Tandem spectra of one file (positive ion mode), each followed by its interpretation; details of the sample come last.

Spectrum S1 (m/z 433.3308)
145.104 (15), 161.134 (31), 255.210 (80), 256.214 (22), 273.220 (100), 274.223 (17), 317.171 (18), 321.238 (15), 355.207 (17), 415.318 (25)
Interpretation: The ion is C27H45O4+. Observed at 9.8 min.

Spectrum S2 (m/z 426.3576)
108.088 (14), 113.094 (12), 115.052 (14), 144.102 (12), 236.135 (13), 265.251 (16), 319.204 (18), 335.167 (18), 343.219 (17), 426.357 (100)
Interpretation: The ion is C25H48NO4+. This scan alone may not settle the call. Much of the strong signal is not assigned to this ion. Observed at 9.8 min.

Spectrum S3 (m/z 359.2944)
95.086 (30), 107.085 (30, C8H11+), 109.101 (33, C8H13+), 121.100 (43), 135.116 (100, C10H15+), 149.133 (64, C11H17+), 163.148 (39, C12H19+ (loss of C12H20O2)), 195.138 (30, C12H19O2+ (loss of C12H20)), 263.200 (34, C17H27O2+ (loss of C7H12)), 359.292 (51, C24H39O2+ (precursor))
Interpretation: [M+H-H2O]+ of C24H40O3; a weak lead is Lithocholic acid, CC(CCC(=O)O)C1CCC2C3CCC4CC(O)CCC4(C)C3CCC12C or something close to it. Likely class: Steroids and steroid derivatives. Observed at 9.9 min.
Ranked candidates for C24H40O3 [M+H-H2O]+: 0.40 Lithocholic acid, CC(CCC(=O)O)C1CCC2C3CCC4CC(O)CCC4(C)C3CCC12C | 0.04 CC(CCC(=O)O)C1CCC2C3CCC4CCCC(O)C4(C)C3CCC12C | 0.03 CC(CCC1CCC2C3CCC4CC(O)CCC4(C)C3CCC12C)C(=O)O | 0.53 none of these

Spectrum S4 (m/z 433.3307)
145.101 (9, C11H13+), 147.115 (19, C11H15+), 159.116 (11, C12H15+), 161.131 (27, C12H17+), 199.149 (15, C15H19+), 255.210 (80, C19H27+ (loss of C8H18O4)), 256.212 (20), 273.223 (100), 274.223 (23), 415.318 (13, C27H43O3+ (loss of H2O))
Interpretation: The ion is C27H45O4+. This scan alone may not settle the call. Observed at 9.9 min.

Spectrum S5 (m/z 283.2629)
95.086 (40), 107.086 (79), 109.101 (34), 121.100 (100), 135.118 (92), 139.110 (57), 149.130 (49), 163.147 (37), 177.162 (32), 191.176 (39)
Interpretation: Ion C18H35O2+, likely [M+H]+ of C18H34O2; structure open. Observed at 10.3 min.

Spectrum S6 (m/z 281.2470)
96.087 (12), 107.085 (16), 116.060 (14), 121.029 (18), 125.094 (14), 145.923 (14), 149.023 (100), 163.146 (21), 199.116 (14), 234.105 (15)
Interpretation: Tentative composition C18H33O2+. Much of the strong signal is not assigned to this ion. Observed at 10.5 min.

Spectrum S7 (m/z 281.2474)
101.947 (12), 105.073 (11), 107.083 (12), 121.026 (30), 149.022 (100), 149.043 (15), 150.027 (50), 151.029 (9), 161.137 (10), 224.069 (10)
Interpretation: Tentative composition C18H33O2+. Much of the strong signal is not assigned to this ion. Observed at 10.5 min.

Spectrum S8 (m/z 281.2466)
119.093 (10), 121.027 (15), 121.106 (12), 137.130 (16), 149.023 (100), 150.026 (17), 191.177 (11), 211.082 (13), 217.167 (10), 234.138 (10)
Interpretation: The ion is C18H33O2+. This scan alone may not settle the call. Much of the strong signal is not assigned to this ion. Observed at 10.6 min.

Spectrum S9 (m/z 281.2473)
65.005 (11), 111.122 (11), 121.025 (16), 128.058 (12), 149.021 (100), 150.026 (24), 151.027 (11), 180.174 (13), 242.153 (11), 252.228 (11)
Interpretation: Tentative composition C18H33O2+. Much of the strong signal is not assigned to this ion. Observed at 10.6 min.

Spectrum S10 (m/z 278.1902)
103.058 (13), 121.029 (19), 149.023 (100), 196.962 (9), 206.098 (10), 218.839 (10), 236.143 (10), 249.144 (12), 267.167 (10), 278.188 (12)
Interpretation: Tentative composition C20H24N+. This scan alone may not settle the call. Much of the strong signal is not assigned to this ion. Observed at 10.7 min.

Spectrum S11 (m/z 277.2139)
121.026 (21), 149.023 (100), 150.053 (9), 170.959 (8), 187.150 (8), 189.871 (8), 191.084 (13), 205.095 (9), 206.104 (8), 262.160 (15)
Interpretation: Formula: undetermined. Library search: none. Observed at 10.8 min.

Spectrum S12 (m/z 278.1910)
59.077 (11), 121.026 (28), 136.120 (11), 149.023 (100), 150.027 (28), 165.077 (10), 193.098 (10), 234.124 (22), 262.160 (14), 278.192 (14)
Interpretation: Tentative composition C20H24N+. This scan alone may not settle the call. Much of the strong signal is not assigned to this ion. Observed at 10.9 min.

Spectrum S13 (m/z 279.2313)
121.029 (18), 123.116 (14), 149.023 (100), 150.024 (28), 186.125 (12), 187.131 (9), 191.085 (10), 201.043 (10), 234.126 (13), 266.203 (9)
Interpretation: Tentative composition C18H31O2+. Much of the strong signal is not assigned to this ion. Observed at 11.1 min.

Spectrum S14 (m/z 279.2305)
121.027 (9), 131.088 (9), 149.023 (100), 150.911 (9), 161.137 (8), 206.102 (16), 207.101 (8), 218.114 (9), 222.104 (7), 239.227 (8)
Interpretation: The ion is C18H31O2+. This scan alone may not settle the call. Much of the strong signal is not assigned to this ion. Observed at 11.2 min.

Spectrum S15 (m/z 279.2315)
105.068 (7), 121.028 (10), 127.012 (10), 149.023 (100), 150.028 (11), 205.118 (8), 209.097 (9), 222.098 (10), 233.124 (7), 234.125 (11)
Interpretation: Tentative composition C18H31O2+. Much of the strong signal is not assigned to this ion. Observed at 11.4 min.

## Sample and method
Listed for the study as a whole: Homo sapiens, Rattus norvegicus
Instrument: maXis
Preparation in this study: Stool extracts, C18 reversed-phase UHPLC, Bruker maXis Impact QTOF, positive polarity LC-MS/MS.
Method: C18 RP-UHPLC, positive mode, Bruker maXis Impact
Material: stool
Data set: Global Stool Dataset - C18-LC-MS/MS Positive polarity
